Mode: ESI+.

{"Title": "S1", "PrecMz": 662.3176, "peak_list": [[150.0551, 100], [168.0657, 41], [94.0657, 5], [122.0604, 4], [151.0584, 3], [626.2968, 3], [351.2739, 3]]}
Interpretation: Fragments with one fitting formula: 168.0657 C8H10NO3+. Tentative formulas, best first: C34H48NO12+, score 0.62. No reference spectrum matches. CE 27.5.

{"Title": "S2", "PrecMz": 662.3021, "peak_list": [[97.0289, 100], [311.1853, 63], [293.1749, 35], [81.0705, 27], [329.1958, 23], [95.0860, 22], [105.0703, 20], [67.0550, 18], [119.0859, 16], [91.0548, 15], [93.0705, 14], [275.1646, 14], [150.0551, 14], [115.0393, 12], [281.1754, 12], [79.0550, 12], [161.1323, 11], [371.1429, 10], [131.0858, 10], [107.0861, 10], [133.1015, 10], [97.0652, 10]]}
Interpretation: Best ion formula, uncertain: C30H48NO15+. Estimated probability 0.57. CE 27.5.

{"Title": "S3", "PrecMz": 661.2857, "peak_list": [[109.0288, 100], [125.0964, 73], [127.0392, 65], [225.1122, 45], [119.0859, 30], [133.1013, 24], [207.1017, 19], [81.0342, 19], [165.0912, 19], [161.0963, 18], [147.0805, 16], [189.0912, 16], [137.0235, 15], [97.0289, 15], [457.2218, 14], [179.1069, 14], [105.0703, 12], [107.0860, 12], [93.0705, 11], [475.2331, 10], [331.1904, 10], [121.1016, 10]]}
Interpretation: Best ion formula, uncertain: C34H45O13+. Estimated probability 0.50. CE 27.5.

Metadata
Organism listed for the study: Solidago canadensis
MS platform: Q Exactive
Data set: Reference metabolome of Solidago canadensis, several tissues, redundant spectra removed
